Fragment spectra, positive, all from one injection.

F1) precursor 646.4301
105.071 (2)[C8H9+] 161.098 (2) 188.146 (2) 189.130 (4) 193.088 (1) 197.156 (4) 207.104 (2) 207.139 (2) 216.138 (12)[C14H18NO+] 217.125 (3) 217.143 (2) 221.083 (1) 225.115 (4)[C15H15NO+•] 234.149 (13)[C14H20NO2+] 235.136 (4)[C17H17N+•] 239.094 (3)[C15H13NO2+•] 244.134 (6)[C15H18NO2+] 257.106 (5) 262.143 (10)[C15H20NO3+] 277.220 (3) 280.126 (2) 280.154 (20)[C15H22NO4+] 281.163 (2) 285.138 (5) 298.170 (3) 302.141 (4) 362.163 (3) 397.266 (4) 414.263 (8)[C23H37NNaO4+] 474.282 (13)[C25H41NNaO6+ (loss of C10H20O2)] 475.291 (4)[C25H42NNaO6+•] 526.398 (5)[C32H55NaO4+•] 534.313 (4) 586.409 (17)[C33H57NNaO6+ (loss of C2H4O2)] 587.409 (9) 646.429 (100)[C35H61NNaO8+ precursor]
Interpretation: Likely formula C35H61NO8 ([M+Na]+, ion C35H61NNaO8+). It comes off at 354 s.

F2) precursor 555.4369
107.049 (4)[C7H7O+] 121.101 (4) 145.101 (4)[C11H13+] 147.117 (2) 162.128 (5)[C11H16N+] 163.112 (10)[C11H15O+] 181.122 (7)[C11H17O2+] 190.123 (24)[C12H16NO+] 191.107 (4)[C12H15O2+] 191.126 (3) 208.133 (13)[C12H18NO2+] 209.117 (7)[C12H17O3+] 209.137 (2) 218.118 (5)[C13H16NO2+] 236.128 (100)[C13H18NO3+] 237.131 (16) 254.138 (97)[C13H20NO4+] 255.142 (15) 366.264 (10)[C21H36NO4+ (loss of C10H23NO2)] 367.267 (3) 447.347 (3)
Interpretation: Best ion formula, uncertain: C31H59N2O6+. It comes off at 356 s.

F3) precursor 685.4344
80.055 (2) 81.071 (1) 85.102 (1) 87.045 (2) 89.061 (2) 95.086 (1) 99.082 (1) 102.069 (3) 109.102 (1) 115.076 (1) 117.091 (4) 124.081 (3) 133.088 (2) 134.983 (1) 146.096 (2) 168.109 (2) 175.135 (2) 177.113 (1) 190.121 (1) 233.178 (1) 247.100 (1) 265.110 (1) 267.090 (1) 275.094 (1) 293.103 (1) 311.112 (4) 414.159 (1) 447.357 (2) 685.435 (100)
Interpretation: Ion formula C42H63NaO4P+; adduct and structure open. Another ion of the same compound would help confirm this. It comes off at 357 s.

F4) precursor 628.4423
91.058 (11) 98.060 (7)[C5H8NO+] 137.061 (12) 154.088 (23) 165.056 (4) 182.084 (33) 183.067 (9) 200.092 (23)[C9H14NO4+] 211.063 (10) 228.091 (15) 238.107 (40)[C12H16NO4+] 238.147 (15) 239.114 (11) 242.104 (5) 256.121 (5) 256.158 (4) 266.141 (8) 284.149 (100)[C14H22NO5+] 285.014 (10) 285.153 (18) 296.188 (5) 298.168 (10) 309.136 (5) 326.160 (17)[C16H24NO6+] 344.177 (11)[C24H24O2+•] 355.077 (17) 356.076 (5) 368.250 (5) 371.106 (4) 396.275 (42)[C22H38NO5+] 397.285 (11) 456.294 (40)[C24H42NO7+ (loss of C10H20O2)] 457.307 (6) 568.421 (80)[C32H58NO7+ (loss of C2H4O2)] 569.423 (33) 570.433 (5)
Interpretation: Best ion formula, uncertain: C34H62NO9+. This scan alone may not settle the call. It comes off at 357 s.

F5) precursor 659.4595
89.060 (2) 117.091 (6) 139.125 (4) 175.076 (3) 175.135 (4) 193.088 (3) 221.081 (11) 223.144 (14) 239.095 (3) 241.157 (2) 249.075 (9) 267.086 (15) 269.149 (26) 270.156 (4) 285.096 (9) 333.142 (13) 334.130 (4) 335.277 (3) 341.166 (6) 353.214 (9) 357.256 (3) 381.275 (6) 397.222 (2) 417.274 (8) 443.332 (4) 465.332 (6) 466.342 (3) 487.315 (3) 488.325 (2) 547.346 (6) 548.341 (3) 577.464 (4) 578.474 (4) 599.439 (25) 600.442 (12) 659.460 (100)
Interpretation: Neutral losses: C2H4O2 to 599.439. No formula scored well. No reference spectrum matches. It comes off at 357 s.

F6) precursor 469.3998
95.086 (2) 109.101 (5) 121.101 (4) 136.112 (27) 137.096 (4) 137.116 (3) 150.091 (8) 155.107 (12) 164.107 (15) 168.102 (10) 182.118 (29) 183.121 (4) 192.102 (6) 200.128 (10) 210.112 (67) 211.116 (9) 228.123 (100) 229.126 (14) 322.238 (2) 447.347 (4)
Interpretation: Ranked ion formulas (unconfirmed): C27H53N2O4+ 0.45. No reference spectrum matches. It comes off at 358 s.

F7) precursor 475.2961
235.052 (25)[C12H12O3P+] 251.023 (4) 251.047 (88)[C12H12O4P+] 252.050 (13) 291.083 (2) 291.114 (40)[C16H20O3P+ (loss of C12H24O)] 292.122 (5) 307.077 (3) 307.109 (74)[C16H20O4P+ (loss of C12H24)] 308.112 (15) 347.137 (4) 347.177 (77)[C20H28O3P+ (loss of C8H16O)] 348.181 (8) 363.128 (5) 363.172 (100)[C20H28O4P+ (loss of C8H16)] 364.176 (29) 403.240 (29)[C24H36O3P+ (loss of C4H8O)] 404.250 (5) 419.234 (16)[C24H36O4P+ (loss of C4H8)] 420.245 (5) 447.356 (5) 459.304 (12)
Interpretation: Likely formula C28H43O4P ([M+H]+, ion C28H44O4P+). Likely class: Organic phosphoric acids and derivatives. It comes off at 360 s.
Ranked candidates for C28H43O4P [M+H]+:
- bis(2,4-ditert-butylphenyl) hydrogen phosphate, CC(C)(C)c1ccc(OP(=O)(O)Oc2ccc(C(C)(C)C)cc2C(C)(C)C)c(C(C)(C)C)c1: 0.30
- bis(2,6-ditert-butylphenyl) hydrogen phosphate, CC(C)(C)c1cccc(C(C)(C)C)c1OP(=O)(O)Oc1c(C(C)(C)C)cccc1C(C)(C)C: 0.07
- CC(C)(C)CC(C)(C)c1ccc(OP(=O)(O)Oc2ccc(C(C)(C)CC(C)(C)C)cc2)cc1: 0.04
- bis(3,5-ditert-butylphenyl) hydrogen phosphate, CC(C)(C)c1cc(OP(=O)(O)Oc2cc(C(C)(C)C)cc(C(C)(C)C)c2)cc(C(C)(C)C)c1: 0.03
- something else: 0.56

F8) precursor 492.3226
89.061 (3) 251.023 (2) 251.047 (48)[C12H12O4P+] 252.050 (5) 307.077 (3) 307.109 (61)[C16H20O4P+ (loss of C12H27N)] 308.112 (12) 363.129 (4) 363.172 (100)[C20H28O4P+ (loss of C8H19N)] 364.175 (29) 365.184 (3) 419.234 (41)[C24H36O4P+ (loss of C4H11N)] 420.237 (12) 475.297 (16)[C28H44O4P+ (loss of NH3)] 476.302 (5)
Interpretation: [M+NH4]+ of C28H43O4P; best candidate, uncertain: bis(2,4-ditert-butylphenyl) hydrogen phosphate, CC(C)(C)c1ccc(OP(=O)(O)Oc2ccc(C(C)(C)C)cc2C(C)(C)C)c(C(C)(C)C)c1. It comes off at 360 s.
Ranked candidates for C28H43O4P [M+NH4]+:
- bis(2,4-ditert-butylphenyl) hydrogen phosphate, CC(C)(C)c1ccc(OP(=O)(O)Oc2ccc(C(C)(C)C)cc2C(C)(C)C)c(C(C)(C)C)c1: 0.64
- bis(2,6-ditert-butylphenyl) hydrogen phosphate, CC(C)(C)c1cccc(C(C)(C)C)c1OP(=O)(O)Oc1c(C(C)(C)C)cccc1C(C)(C)C: 0.04
- bis(3,5-ditert-butylphenyl) hydrogen phosphate, CC(C)(C)c1cc(OP(=O)(O)Oc2cc(C(C)(C)C)cc(C(C)(C)C)c2)cc(C(C)(C)C)c1: 0.03
- something else: 0.29

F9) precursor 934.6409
83.049 (33)[C5H7O+] 107.049 (36)[C7H7O+ hydroxybenzyl] 149.060 (26)[C9H9O2+] 159.080 (7)[C11H11O+] 163.112 (70)[C11H15O+] 164.115 (8) 201.091 (3) 205.122 (9)[C13H17O2+] 219.174 (60)[C15H23O+ (piece *Cc1cc(C(C)(C)C)c(O)c(C(C)(C)C)c1)] 220.178 (9) 267.122 (8)[C14H19O5+] 309.132 (6) 323.184 (3) 365.196 (5)[C20H29O6+] 415.175 (100)[C23H27O7+] 416.178 (26) 471.237 (65)[C27H35O7+] 472.240 (19) 527.300 (59)[C31H43O7+] 528.303 (21) 529.307 (3) 563.227 (20) 564.230 (7) 581.238 (15)[C32H37O10+] 582.241 (6) 583.362 (7)[C35H51O7+] 619.289 (15) 620.294 (6) 637.299 (11)[C36H45O10+] 638.304 (5) 639.424 (3) 675.352 (12) 676.356 (7) 693.362 (5)[C40H53O10+] 731.415 (11) 732.419 (6)
Interpretation: Likely CC(C)(C)c1cc(CCC(=O)OCC(CO)(COC(=O)CCc2cc(C(C)(C)C)c(O)c(C(C)(C)C)c2)COC(=O)CCc2cc(C(C)(C)C)c(O)c(C(C)(C)C)c2)cc(C(C)(C)C)c1O (C56H84O10, [M+NH4]+). It comes off at 361 s.
Ranked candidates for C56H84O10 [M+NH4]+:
- CC(C)(C)c1cc(CCC(=O)OCC(CO)(COC(=O)CCc2cc(C(C)(C)C)c(O)c(C(C)(C)C)c2)COC(=O)CCc2cc(C(C)(C)C)c(O)c(C(C)(C)C)c2)cc(C(C)(C)C)c1O: 0.75
- something else: 0.25

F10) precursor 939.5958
83.049 (2)[C5H7O+] 163.112 (2)[C11H15O+] 164.117 (1) 203.143 (2)[C14H19O+] 219.144 (1) 219.174 (33)[C15H23O+] 220.178 (6) 301.181 (1) 358.207 (1) 404.207 (2) 416.185 (1) 417.181 (1) 464.235 (1) 473.253 (1) 474.256 (1) 631.399 (2) 661.408 (4) 662.410 (2) 939.596 (100)[C56H84NaO10+ precursor]
Interpretation: [M+Na]+ of C56H84O10; best candidate, uncertain: CC(C)(C)c1cc(CCC(=O)OCC(CO)(COC(=O)CCc2cc(C(C)(C)C)c(O)c(C(C)(C)C)c2)COC(=O)CCc2cc(C(C)(C)C)c(O)c(C(C)(C)C)c2)cc(C(C)(C)C)c1O. It comes off at 361 s.
Ranked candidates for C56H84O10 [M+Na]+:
- CC(C)(C)c1cc(CCC(=O)OCC(CO)(COC(=O)CCc2cc(C(C)(C)C)c(O)c(C(C)(C)C)c2)COC(=O)CCc2cc(C(C)(C)C)c(O)c(C(C)(C)C)c2)cc(C(C)(C)C)c1O: 0.50
- something else: 0.50

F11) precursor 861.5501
80.055 (7) 83.050 (28)[C5H7O+] 87.045 (6)[C4H7O2+] 87.063 (6) 89.061 (23) 102.069 (25) 107.050 (40) 115.076 (8)[C6H11O2+] 117.092 (25) 124.082 (24) 133.088 (18) 146.096 (22) 149.062 (23) 163.112 (77)[C11H15O+] 164.117 (6) 168.108 (7) 175.135 (15) 205.124 (6) 219.176 (6) 233.177 (8) 314.177 (7) 323.153 (10) 332.191 (9) 383.174 (6) 415.175 (100)[C23H27O7+] 416.185 (21) 447.356 (7) 471.238 (64)[C27H35O7+] 472.248 (10) 521.698 (6) 527.300 (53)[C24H48O10P+] 528.311 (9) 563.240 (22) 675.363 (8) 731.423 (7) 861.553 (32)[C45H82O13P+ precursor]
Interpretation: Best ion formula, uncertain: C45H82O13P+. The call may need more than this one scan. It comes off at 362 s.

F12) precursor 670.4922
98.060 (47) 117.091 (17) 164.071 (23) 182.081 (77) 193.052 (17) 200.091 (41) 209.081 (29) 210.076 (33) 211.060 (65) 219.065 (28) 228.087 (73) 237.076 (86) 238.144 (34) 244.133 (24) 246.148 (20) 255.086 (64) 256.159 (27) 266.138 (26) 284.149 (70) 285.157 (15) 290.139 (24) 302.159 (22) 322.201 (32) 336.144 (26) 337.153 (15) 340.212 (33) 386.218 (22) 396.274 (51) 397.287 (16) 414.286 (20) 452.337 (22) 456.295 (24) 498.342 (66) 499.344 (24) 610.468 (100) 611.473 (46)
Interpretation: No formula scored well. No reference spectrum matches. It comes off at 362 s.

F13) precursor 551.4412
151.123 (16)[C9H15N2+] 179.118 (21)[C10H15N2O+] 180.104 (5) 180.122 (3) 197.128 (35)[C10H17N2O2+] 198.135 (3) 225.103 (5)[C14H13N2O+] 225.123 (100)[C11H17N2O3+] 226.127 (12) 243.134 (36)[C11H19N2O4+] 244.142 (4) 282.284 (5) 292.232 (6) 296.299 (5) 309.253 (23)[C18H33N2O2+] 310.257 (6) 327.194 (3) 337.212 (2) 337.248 (48)[C19H33N2O3+] 338.252 (13) 355.259 (47)[C19H35N2O4+ (loss of C13H24O)] 356.263 (12) 393.314 (6) 421.314 (3) 439.317 (16)[C24H43N2O5+ (loss of C8H16)] 440.327 (5) 467.384 (33)[C27H51N2O4+ (loss of C5H8O)] 468.388 (11) 551.441 (44)[C32H59N2O5+ precursor]
Interpretation: Best ion formula, uncertain: C32H59N2O5+. Likely class: Carboxylic acids and derivatives. It comes off at 362 s.

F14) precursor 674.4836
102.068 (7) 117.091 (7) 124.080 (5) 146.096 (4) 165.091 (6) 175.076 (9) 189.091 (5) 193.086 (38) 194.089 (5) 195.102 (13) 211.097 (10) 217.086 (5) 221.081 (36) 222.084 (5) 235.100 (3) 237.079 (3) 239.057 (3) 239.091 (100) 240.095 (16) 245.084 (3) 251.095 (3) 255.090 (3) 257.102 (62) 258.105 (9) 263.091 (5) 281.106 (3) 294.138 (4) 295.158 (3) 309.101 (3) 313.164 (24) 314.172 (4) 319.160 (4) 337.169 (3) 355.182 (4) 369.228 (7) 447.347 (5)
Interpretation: No formula scored well. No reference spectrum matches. It comes off at 363 s.

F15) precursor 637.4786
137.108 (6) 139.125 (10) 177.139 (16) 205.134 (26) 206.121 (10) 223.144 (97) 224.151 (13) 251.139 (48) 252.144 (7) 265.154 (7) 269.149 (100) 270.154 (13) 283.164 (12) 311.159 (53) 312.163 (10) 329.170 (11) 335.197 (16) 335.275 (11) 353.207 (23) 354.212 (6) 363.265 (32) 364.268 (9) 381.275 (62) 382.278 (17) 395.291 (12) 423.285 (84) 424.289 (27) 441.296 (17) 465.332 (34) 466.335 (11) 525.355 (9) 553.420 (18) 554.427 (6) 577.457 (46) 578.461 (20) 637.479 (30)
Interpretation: Neutral losses: C2H4O2 to 577.457. Ranked ion formulas (unconfirmed): C36H65N2O7+ 0.47. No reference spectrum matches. It comes off at 364 s.

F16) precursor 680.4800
89.060 (3) 117.092 (5) 193.087 (3) 223.144 (17) 239.091 (14) 240.098 (4) 260.132 (6) 269.150 (18) 288.122 (12) 306.133 (18) 327.077 (8)[C18H16O4P+] 335.201 (4) 353.214 (8) 362.201 (3) 363.266 (3) 381.274 (13) 383.141 (26)[C22H24O4P+] 384.152 (6) 423.285 (12) 439.203 (44)[C26H32O4P+] 440.206 (15) 465.335 (10) 495.266 (100)[C30H40O4P+ (loss of C12H27N)] 496.268 (31) 497.281 (5)[C30H42O4P+ (loss of C12H25N)] 551.328 (48)[C34H48O4P+ (loss of C8H19N)] 551.505 (10)[C38H65NO+•] 552.331 (21) 552.516 (5) 577.458 (23) 607.391 (42)[C38H56O4P+ (loss of C4H11N)] 608.395 (19) 609.401 (4) 637.486 (5) 663.453 (22)[C42H64O4P+ (loss of NH3)] 664.458 (12)
Interpretation: Likely Tris(2,4-di-tert-butylphenyl)phosphate, CC(C)(C)c1ccc(OP(=O)(Oc2ccc(C(C)(C)C)cc2C(C)(C)C)Oc2ccc(C(C)(C)C)cc2C(C)(C)C)c(C(C)(C)C)c1 (C42H63O4P, [M+NH4]+). Likely class: Organic phosphoric acids and derivatives. It comes off at 365 s.
Ranked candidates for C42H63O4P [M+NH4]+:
- Tris(2,4-di-tert-butylphenyl)phosphate, CC(C)(C)c1ccc(OP(=O)(Oc2ccc(C(C)(C)C)cc2C(C)(C)C)Oc2ccc(C(C)(C)C)cc2C(C)(C)C)c(C(C)(C)C)c1: 0.81
- something else: 0.19

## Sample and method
Species: Zea mays with Bacillus subtilis
MS platform: Q-Exactive
Preparation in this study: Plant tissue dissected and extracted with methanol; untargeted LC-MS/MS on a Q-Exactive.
Material: corn plant tissue
Extract: methanol
Treatment: Bacillus subtilis inoculation
Study: Corn-Bacillus Interaction V
Repository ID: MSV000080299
